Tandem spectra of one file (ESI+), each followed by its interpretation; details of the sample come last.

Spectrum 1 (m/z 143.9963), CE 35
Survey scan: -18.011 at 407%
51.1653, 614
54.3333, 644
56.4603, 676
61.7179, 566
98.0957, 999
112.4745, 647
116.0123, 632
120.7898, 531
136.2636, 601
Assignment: Likely inorganic or metal-containing ion. A better scan would help confirm this. Retention 12.0 min.

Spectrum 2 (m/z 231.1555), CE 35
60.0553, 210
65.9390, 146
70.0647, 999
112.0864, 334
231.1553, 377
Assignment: Ion formula probably C8H19N6O2+. Retention 12.1 min.
Ranked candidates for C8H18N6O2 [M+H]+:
NC(=O)CNC(=O)C(N)CCCN=C(N)N, p=0.13
none of these, p=0.87
Peaks:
m/z 231.1553 C8H19N6O2+ precursor
m/z 112.0864 C5H10N3+
m/z 70.0647 C4H8N+

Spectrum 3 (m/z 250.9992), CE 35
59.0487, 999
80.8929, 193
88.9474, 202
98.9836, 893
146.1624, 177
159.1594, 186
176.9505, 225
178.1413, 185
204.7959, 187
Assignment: Likely Bis-(1-chloro-2-propyl) phosphate, CC(CCl)OP(=O)(O)OC(C)CCl (C6H13Cl2O4P, [M+H]+). The spectrum may be mixed. Retention 12.0 min.
Ranked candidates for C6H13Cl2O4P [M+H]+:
Bis-(1-chloro-2-propyl) phosphate, CC(CCl)OP(=O)(O)OC(C)CCl, p=0.70
none of these, p=0.30
Peaks:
m/z 59.0487 C3H7O+

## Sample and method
Instrument: Obitrap ID-X Tribrid
Sample metadata: method: HILIC, positive ESI, metabolomics; run type: pooled QC; material: Bone
Dataset: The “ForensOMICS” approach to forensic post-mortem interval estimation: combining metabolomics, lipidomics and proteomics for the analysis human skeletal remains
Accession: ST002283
